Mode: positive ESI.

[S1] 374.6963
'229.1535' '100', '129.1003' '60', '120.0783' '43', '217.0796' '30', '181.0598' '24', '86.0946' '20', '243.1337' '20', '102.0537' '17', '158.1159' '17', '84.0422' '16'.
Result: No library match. No formula scored well. Low-mass fragments fit 102.0537 C4H8NO2+. Elutes at 207 s.

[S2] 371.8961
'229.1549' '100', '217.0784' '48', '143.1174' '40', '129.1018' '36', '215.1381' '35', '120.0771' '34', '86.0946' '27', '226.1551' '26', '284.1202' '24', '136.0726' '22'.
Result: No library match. No formula scored well. Low-mass fragments fit 143.1174 C7H15N2O+, 129.1018 C6H13N2O+. Elutes at 208 s.

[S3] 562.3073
'300.1182' '100', '171.0748' '76' "C7H11N2O3+", '318.1295' '71' "C14H22O8+•", '215.1367' '55' "C10H19N2O3+", '102.0530' '52', '245.1857' '30' "C15H23N3+•", '136.0728' '28', '326.1456' '27' "C15H22N2O6+•", '243.1309' '26', '249.1578' '25' "C14H21N2O2+".
Result: Ion formula probably C24H44N5O10+. Confidence 0.72. Elutes at 208 s.

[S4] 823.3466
'823.3458' '100' "C35H51N8O15+ (precursor)", '415.1799' '62', '544.2236' '61', '187.0677' '56', '658.2666' '50', '409.1710' '47', '286.1400' '44', '229.1161' '43' "C10H17N2O4+", '387.1833' '41', '201.1201' '33'.
Result: C35H51N8O15+; most likely C35H50N8O15 as [M+H]+. No structure assigned. Confidence 0.74. Elutes at 208 s.
Possible structures for C35H50N8O15 [M+H]+ (probability): CC(C)CC(NC(=O)C(N)CC(=O)O)C(=O)NCC(=O)NC(CCC(=O)O)C(=O)NC(CCC(=O)O)C(=O)NC(CC(N)=O)C(=O)NC(Cc1ccccc1)C(=O)O (0.19) | CC(C)CC(N)C(=O)NC(CC(=O)O)C(=O)NCC(=O)NC(CCC(=O)O)C(=O)NC(CCC(=O)O)C(=O)NC(CC(N)=O)C(=O)NC(Cc1ccccc1)C(=O)O (in silico) (0.03) | not listed (0.78)

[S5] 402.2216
'173.1266' '100' "C8H17N2O2+", '110.0700' '56' "C5H8N3+", '237.1317' '32' "C10H21O6+", '129.0994' '31', '253.0891' '23', '159.0731' '22', '229.1544' '22', '187.1470' '21' "C14H19+", '86.0966' '20' "C5H12N+", '120.0783' '20'.
Result: Ion formula probably C18H32N3O7+. A better scan would help confirm this. Confidence 0.71. Elutes at 210 s.

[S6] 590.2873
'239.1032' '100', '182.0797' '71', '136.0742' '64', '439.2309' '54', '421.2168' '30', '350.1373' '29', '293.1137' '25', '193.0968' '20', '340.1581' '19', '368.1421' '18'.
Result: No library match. Candidate ion formulas, none certain: C31H45NO8P+, score 0.08. Elutes at 210 s.

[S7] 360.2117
'201.1226' '100' "C9H17N2O3+", '120.0797' '43' "C8H10N+", '202.1225' '23', '185.0953' '21' "C13H13O+", '156.1008' '17' "C8H14NO2+", '138.0937' '16', '98.0220' '15' "C4H4NO2+", '141.1024' '15', '86.0957' '15' "C5H12N+", '143.1165' '14' "C7H15N2O+".
Result: C16H30N3O6+; most likely C16H29N3O6 as [M+H]+. No structure assigned. A better scan would help confirm this. Confidence 0.74. Elutes at 211 s.
Possible structures for C16H29N3O6 [M+H]+ (probability): Asp-Ile-Ile, CCC(C)C(NC(=O)C(NC(=O)C(N)CC(=O)O)C(C)CC)C(=O)O (0.07) | Asp-Leu-Leu, CC(C)CC(NC(=O)C(CC(C)C)NC(=O)C(N)CC(=O)O)C(=O)O (0.07) | Asp-Ile-Leu, CCC(C)C(NC(=O)C(N)CC(=O)O)C(=O)NC(CC(C)C)C(=O)O (0.07) | Leu-Asp-Leu, CC(C)CC(N)C(=O)NC(CC(=O)O)C(=O)NC(CC(C)C)C(=O)O (0.05) | Asp-Leu-Ile, CCC(C)C(NC(=O)C(CC(C)C)NC(=O)C(N)CC(=O)O)C(=O)O (0.04) | not listed (0.70)

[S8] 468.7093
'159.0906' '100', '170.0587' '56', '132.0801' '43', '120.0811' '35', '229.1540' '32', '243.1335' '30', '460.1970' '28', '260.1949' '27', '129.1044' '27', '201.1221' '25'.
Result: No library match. No formula scored well. Low-mass fragments fit 159.0906 C10H11N2+, 132.0801 C9H10N+. Elutes at 211 s.

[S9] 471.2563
'170.0601' '100', '159.0903' '94' "C10H11N2+", '129.0996' '70', '229.1159' '70' "C10H17N2O4+", '215.1357' '64', '229.1554' '39' "C14H19N3+•", '240.1319' '37' "C11H18N3O3+", '201.1225' '37' "C9H17N2O3+", '260.1963' '37', '190.0653' '34'.
Result: Ion formula probably C20H35N6O7+. The call may need more than this one scan. Confidence 0.58. Elutes at 211 s.
Possible structures for C20H34N6O7 [M+H]+ (probability): CC(C)CC(NC(=O)C(CCC(N)=O)NC(=O)C1CCCN1C(=O)C(N)CC(N)=O)C(=O)O (in silico) (0.06) | CCC(C)C(NC(=O)C(CCC(N)=O)NC(=O)C1CCCN1C(=O)C(N)CC(N)=O)C(=O)O (in silico) (0.04) | not listed (0.90)

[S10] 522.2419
'203.0833' '100', '260.1052' '91', '143.1169' '75' "C7H15N2O+", '175.0881' '73' "C7H15N2OS+", '127.0853' '51' "C6H11N2O+", '136.0733' '23' "C6H8N4+•", '345.1940' '22' "C15H29N4O3S+", '150.0570' '18' "C5H12NO2S+", '201.1222' '18' "C9H17N2O3+", '129.1000' '18'.
Result: Ion formula probably C21H40N5O6S2+. Confidence 0.69. Elutes at 212 s.

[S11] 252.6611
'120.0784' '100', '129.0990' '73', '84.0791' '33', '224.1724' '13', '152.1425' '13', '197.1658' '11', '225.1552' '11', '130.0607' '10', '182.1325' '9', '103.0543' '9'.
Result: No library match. No formula scored well. Elutes at 212 s.

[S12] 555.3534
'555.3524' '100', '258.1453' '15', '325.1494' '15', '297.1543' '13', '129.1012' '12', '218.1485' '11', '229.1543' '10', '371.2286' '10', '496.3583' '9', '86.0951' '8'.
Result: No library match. No formula scored well. Low-mass fragments fit 86.0951 C5H12N+. Elutes at 213 s.

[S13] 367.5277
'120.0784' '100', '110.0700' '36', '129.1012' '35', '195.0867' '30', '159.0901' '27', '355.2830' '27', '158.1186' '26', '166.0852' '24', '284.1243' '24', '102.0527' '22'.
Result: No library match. No formula scored well. Low-mass fragments fit 159.0901 C10H11N2+, 110.0700 C5H8N3+. Elutes at 213 s.

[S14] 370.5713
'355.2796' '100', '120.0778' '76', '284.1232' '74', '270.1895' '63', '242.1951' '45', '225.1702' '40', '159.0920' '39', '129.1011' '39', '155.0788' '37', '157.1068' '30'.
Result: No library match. No formula scored well. Low-mass fragments fit 157.1068 C6H13N4O+. Elutes at 213 s.

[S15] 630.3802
'136.0739' '100' "C8H10NO+", '315.1644' '68' "C13H23N4O5+", '297.1569' '62' "C18H21N2O2+", '428.2488' '35', '410.2392' '33' "C21H34N2O6+•", '171.1106' '31' "C8H15N2O2+", '288.0808' '28', '298.1617' '25', '401.2561' '24', '472.2357' '24' "C20H34N5O8+".
Result: Ion formula probably C28H52N7O9+. A better scan would help confirm this. Confidence 0.73. Elutes at 213 s.
Possible structures for C28H51N7O9 [M+H]+ (probability): CCC(C)C(NC(=O)CNC(=O)C(N)CO)C(=O)NC(C)C(=O)NC(C(=O)NC(C)C(=O)NC(CC(C)C)C(=O)O)C(C)C (0.07) | CCC(C)C(NC(=O)C(CC(C)C)NC(=O)C(CO)NC(=O)C(N)CC(N)=O)C(=O)NC(C(=O)NC(C)C(=O)O)C(C)CC (in silico) (0.05) | not listed (0.88)

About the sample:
Species: Homo sapiens
MS platform: maXis
Study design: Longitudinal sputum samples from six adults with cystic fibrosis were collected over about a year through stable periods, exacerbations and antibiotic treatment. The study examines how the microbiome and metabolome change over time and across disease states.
Material: sputum
Clinical group: cystic fibrosis
Extract: ethyl acetate and methanol
Method: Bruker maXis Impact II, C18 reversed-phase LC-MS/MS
Title: Longitudinal CF Sputum Samples
Keywords: Cystic Fibrosis
